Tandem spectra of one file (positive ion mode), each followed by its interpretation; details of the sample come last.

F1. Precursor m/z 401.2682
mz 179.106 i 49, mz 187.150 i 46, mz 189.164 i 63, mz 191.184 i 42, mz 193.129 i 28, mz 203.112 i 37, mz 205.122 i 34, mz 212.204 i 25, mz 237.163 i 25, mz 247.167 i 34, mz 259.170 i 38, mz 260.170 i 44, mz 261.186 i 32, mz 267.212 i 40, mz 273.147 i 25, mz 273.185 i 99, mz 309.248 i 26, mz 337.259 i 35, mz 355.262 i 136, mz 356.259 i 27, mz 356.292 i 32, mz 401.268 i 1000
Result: The ion is C25H37O4+. Observed at 6.4 min.

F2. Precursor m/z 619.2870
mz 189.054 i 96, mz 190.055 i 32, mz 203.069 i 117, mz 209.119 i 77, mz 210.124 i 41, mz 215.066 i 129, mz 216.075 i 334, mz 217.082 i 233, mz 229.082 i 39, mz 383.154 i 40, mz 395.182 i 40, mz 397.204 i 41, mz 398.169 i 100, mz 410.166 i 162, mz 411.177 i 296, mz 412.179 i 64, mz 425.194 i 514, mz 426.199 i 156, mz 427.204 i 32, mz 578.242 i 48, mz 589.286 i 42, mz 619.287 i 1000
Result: C34H44NaO9+; most likely C34H44O9 as [M+Na]+. No structure assigned. Another ion of the same compound would help confirm this. Confidence 0.73. Observed at 7.6 min.
Annotated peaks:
- 189.054 = C11H9O3+
- 216.075 = C11H13NaO3+•
- 395.182 = C22H28NaO5+
- 398.169 = C21H27NaO6+•
- 411.177 = C22H28NaO6+
- 619.287 = C34H44NaO9+ (precursor)

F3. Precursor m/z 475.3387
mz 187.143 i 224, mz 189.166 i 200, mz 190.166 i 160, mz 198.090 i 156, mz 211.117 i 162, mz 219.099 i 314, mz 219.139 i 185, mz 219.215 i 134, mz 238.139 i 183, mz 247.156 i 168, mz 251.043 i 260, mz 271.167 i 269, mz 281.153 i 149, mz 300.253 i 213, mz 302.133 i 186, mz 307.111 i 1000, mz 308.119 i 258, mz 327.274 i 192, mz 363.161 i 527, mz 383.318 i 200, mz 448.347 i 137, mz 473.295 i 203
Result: Best ion formula, uncertain: C29H47O5+. A better scan would help confirm this. Much of the strong signal is not assigned to this ion. Observed at 7.8 min.

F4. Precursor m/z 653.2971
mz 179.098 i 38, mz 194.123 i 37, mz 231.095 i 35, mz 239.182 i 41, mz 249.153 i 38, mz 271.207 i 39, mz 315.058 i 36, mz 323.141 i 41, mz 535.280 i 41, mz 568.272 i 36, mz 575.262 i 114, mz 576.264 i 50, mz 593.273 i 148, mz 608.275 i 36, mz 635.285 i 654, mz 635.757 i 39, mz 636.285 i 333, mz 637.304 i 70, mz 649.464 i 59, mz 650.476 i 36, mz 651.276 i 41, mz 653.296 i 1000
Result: Best ion formula, uncertain: C37H41N4O7+. Confidence 0.57. Observed at 8.0 min.
Annotated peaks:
- 593.273 = C35H37N4O5+
- 608.275 = C36H38N3O6+
- 635.285 = C37H39N4O6+
- 653.296 = C37H41N4O7+ (precursor)
Possible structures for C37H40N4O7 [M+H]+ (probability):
- Haplophytine, COc1c(C23CCN(C)C4(CCC(=O)N4c4c(O)cccc42)C3=O)cc2c(c1OC)N(C)C1C=CC34CCCN5CCC21C53OC(=O)C4 0.19
- other 0.81

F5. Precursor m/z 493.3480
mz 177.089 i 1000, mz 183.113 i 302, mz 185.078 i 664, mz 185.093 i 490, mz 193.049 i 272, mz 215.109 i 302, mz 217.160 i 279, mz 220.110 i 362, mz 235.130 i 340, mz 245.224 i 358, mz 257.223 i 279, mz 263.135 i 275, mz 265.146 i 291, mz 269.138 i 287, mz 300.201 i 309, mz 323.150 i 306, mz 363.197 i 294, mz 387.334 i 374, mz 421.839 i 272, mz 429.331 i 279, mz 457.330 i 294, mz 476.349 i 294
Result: Precursor loses CH2O2 + H2O to 429.331. Observed at 8.0 min.

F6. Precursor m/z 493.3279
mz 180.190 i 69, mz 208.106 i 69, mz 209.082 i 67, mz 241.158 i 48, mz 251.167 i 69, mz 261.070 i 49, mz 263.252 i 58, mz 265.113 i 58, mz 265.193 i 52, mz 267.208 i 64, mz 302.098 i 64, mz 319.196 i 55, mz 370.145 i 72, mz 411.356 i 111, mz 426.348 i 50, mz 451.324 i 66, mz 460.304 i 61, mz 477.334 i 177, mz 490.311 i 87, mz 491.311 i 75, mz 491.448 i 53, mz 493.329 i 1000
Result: Best ion formula, uncertain: C30H46NaO4+. Observed at 8.1 min.

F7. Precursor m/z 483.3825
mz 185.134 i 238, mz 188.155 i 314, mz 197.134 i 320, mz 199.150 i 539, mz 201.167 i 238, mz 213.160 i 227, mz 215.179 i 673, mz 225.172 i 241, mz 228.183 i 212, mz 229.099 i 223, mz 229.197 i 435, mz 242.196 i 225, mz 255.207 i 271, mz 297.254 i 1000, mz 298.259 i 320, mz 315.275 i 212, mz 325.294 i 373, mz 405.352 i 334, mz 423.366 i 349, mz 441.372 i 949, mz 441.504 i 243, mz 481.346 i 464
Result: Best ion formula, uncertain: C32H51O3+. Much of the strong signal is not assigned to this ion. Observed at 8.2 min.

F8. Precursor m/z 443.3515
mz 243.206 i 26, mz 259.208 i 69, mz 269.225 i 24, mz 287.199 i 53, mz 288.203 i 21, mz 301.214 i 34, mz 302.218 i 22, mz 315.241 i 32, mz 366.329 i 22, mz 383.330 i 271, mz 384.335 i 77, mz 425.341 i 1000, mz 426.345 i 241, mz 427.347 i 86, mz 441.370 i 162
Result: C29H47O3+; most likely C29H46O3 as [M+H]+. No structure assigned. Confidence 0.86. Observed at 8.9 min.
Annotated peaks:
- 287.199 = C19H27O2+
- 383.330 = C27H43O+
- 425.341 = C29H45O2+

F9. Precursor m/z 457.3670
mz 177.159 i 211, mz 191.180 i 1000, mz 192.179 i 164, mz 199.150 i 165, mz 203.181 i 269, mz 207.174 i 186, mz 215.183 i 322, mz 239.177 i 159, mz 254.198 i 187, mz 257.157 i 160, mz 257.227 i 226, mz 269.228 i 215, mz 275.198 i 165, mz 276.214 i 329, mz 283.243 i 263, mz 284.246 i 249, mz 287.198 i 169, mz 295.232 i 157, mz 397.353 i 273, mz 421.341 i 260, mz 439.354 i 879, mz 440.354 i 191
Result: C30H49O3+; most likely C30H48O3 as [M+H]+. No structure assigned. Observed at 9.2 min.

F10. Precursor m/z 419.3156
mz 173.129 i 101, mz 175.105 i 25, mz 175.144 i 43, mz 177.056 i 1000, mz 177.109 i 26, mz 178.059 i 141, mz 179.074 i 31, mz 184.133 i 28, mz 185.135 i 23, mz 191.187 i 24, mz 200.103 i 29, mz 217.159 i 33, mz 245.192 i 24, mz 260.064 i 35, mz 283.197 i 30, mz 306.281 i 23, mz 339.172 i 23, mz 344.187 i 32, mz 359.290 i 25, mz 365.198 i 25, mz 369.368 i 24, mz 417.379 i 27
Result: Best ion formula, uncertain: C26H43O4+. Observed at 9.6 min.

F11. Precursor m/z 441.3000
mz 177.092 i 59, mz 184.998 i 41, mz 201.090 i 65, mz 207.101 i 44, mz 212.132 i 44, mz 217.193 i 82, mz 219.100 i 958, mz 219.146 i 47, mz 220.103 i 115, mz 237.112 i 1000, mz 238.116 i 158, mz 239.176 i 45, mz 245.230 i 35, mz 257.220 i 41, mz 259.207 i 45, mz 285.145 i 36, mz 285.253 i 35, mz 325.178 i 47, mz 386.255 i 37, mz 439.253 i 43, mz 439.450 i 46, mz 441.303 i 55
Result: Best ion formula, uncertain: C28H41O4+. Observed at 9.8 min.

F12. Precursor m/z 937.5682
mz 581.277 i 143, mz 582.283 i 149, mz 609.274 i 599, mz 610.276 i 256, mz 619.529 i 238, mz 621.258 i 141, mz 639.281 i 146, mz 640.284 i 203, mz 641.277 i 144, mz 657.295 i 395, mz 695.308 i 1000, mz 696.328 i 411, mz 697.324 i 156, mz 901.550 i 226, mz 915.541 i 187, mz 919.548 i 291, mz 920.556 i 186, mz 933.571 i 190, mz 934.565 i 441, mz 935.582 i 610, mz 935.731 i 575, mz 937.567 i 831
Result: Precursor loses 2 H2O to 901.550. Observed at 9.9 min.

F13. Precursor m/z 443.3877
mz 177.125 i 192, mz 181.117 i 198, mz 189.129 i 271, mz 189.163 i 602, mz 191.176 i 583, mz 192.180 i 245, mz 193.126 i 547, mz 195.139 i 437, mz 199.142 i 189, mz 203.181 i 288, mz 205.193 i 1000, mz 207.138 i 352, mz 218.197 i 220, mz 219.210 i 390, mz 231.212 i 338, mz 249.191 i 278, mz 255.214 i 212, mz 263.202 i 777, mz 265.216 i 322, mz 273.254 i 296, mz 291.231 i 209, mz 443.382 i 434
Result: The ion is C30H51O2+. Much of the strong signal is not assigned to this ion. Observed at 10.2 min.

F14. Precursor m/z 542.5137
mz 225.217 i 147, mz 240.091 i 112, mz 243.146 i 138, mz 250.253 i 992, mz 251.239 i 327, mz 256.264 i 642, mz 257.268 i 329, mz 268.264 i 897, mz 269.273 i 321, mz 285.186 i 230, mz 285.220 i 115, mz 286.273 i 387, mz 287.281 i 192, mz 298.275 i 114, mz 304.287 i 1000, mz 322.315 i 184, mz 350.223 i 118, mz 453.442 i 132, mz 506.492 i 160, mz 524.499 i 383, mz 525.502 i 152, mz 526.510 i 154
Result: The ion is C33H68NO4+. Observed at 10.3 min.

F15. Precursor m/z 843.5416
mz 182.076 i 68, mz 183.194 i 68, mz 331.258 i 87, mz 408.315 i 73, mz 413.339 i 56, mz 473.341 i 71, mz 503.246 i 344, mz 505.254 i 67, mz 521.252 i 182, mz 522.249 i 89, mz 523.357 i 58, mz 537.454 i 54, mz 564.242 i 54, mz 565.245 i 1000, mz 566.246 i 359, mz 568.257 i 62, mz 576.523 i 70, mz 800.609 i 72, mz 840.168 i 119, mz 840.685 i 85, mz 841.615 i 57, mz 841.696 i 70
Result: Best ion formula, uncertain: C53H71N4O5+. Likely class: Tetrapyrroles and derivatives. Confidence 0.57. Observed at 11.4 min.
Annotated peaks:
- 331.258 = C17H35N2O4+
- 413.339 = C23H45N2O4+
- 473.341 = C33H45O2+
- 521.252 = C32H33N4O3+
- 523.357 = C37H47O2+
- 565.245 = C33H33N4O5+
Possible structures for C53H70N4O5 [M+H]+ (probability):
- C=CC1=C(C)c2cc3[nH]c(c4c5[nH]c(cc6nc(cc1n2)C(C)=C6CC)c(C)c5C(=O)OC4=O)C(CCC(=O)OCC=C(C)CCCC(C)CCCC(C)CCCC(C)C)C3C 0.13
- other 0.87

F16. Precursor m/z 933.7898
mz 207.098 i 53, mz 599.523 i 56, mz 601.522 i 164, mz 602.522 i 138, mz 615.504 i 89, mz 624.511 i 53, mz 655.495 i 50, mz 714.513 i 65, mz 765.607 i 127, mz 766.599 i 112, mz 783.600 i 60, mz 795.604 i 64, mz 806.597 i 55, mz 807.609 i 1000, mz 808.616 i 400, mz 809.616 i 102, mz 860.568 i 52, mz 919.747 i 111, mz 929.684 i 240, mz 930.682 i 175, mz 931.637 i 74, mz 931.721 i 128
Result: Best ion formula, uncertain: C61H105O6+. Much of the strong signal is not assigned to this ion. Observed at 11.9 min.

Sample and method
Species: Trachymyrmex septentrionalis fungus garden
MS platform: maXis
Study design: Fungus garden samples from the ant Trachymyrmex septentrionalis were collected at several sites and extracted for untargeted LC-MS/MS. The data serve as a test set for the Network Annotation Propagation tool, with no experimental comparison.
Material: fungus garden
Method: C18 reversed phase, ESI, maXis Q-TOF
Extract: dichloromethane/methanol
Study: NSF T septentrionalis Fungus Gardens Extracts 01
